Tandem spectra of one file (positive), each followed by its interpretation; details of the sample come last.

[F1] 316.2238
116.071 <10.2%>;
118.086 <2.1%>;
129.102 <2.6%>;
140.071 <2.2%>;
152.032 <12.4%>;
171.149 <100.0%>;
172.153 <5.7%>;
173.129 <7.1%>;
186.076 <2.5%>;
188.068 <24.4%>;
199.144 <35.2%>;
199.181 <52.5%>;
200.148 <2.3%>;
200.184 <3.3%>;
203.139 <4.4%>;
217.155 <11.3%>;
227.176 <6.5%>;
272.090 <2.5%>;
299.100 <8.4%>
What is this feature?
Ion C15H30N3O4+, likely [M+H]+ of C15H29N3O4; structure open. This scan alone may not settle the call. Retention 101 s.
Peak formulas, by exact mass: 116.071 C5H10NO2+; 171.149 C9H19N2O+; 173.129 C8H17N2O2+; 199.144 C10H19N2O2+; 199.181 C11H23N2O+; 203.139 C9H19N2O3+; 217.155 C10H21N2O3+ loss of C5H9NO; 227.176 C12H23N2O2+ loss of C3H7NO2

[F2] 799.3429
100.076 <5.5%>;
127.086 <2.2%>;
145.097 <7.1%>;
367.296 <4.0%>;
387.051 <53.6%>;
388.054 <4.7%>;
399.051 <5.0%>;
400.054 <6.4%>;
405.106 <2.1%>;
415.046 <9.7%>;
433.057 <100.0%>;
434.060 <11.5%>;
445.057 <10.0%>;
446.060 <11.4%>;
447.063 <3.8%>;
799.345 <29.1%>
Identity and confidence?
Small ions: 145.097 C6H13N2O2+, 100.076 C5H10NO+. Retention 487 s.

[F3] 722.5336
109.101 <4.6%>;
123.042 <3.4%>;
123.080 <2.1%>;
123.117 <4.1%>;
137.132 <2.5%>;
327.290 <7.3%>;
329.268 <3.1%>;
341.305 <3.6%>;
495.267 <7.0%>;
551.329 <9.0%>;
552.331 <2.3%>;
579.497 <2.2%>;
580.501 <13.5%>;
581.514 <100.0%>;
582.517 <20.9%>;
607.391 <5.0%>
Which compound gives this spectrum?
Tentative composition C38H77NO9P+. Class: Glycerophospholipids. Retention 502 s.
Peak formulas, by exact mass: 109.101 C8H13+; 123.117 C9H15+; 327.290 C20H39O3+; 581.514 C36H69O5+

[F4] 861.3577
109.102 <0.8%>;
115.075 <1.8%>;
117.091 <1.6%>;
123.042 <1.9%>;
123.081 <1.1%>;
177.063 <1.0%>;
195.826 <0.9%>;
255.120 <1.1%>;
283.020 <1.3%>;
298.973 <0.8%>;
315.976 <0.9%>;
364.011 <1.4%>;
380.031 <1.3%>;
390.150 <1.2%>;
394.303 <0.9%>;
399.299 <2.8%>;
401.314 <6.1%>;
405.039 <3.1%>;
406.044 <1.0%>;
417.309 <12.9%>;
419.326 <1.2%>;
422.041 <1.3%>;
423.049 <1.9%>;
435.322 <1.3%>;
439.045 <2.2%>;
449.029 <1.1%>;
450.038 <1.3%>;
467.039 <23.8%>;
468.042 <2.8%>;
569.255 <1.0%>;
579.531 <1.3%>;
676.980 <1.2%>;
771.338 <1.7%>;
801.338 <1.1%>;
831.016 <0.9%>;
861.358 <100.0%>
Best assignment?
Small ions: 117.091 C6H13O2+, 115.075 C6H11O2+. Retention 502 s.

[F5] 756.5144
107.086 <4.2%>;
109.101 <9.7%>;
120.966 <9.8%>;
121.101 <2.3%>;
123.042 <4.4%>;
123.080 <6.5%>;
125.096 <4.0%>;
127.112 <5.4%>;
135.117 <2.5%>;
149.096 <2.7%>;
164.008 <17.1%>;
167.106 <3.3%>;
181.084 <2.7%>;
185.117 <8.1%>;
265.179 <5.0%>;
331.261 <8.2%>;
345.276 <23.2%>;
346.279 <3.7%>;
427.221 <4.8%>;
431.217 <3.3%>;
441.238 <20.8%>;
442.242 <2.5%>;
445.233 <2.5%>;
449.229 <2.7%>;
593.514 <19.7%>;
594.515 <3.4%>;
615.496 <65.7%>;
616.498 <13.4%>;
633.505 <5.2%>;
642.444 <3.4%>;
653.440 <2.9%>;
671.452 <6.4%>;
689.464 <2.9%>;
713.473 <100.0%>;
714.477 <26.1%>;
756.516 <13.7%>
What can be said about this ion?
Probably PE 34:1;O, C39H76NO9P, as [M+Na]+. Retention 504 s.
Peak formulas, by exact mass: 107.086 C8H11+; 109.101 C8H13+; 123.042 C5H8NaO2+; 123.080 C8H11O+; 125.096 C8H13O+; 127.112 C8H15O+; 164.008 C2H8NNaO4P+; 185.117 C10H17O3+; 265.179 C16H25O3+; 331.261 C20H36NaO2+; 345.276 C21H38NaO2+; 427.221 C20H37NaO6P+; 441.238 C21H39NaO6P+; 593.514 C37H69O5+; 615.496 C37H68NaO5+; 633.505 C37H70NaO6+; 713.473 C37H71NaO9P+ loss of C2H5N; 756.516 precursor

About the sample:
Acquired on: Q Exactive
Run type: pooled QC
Method: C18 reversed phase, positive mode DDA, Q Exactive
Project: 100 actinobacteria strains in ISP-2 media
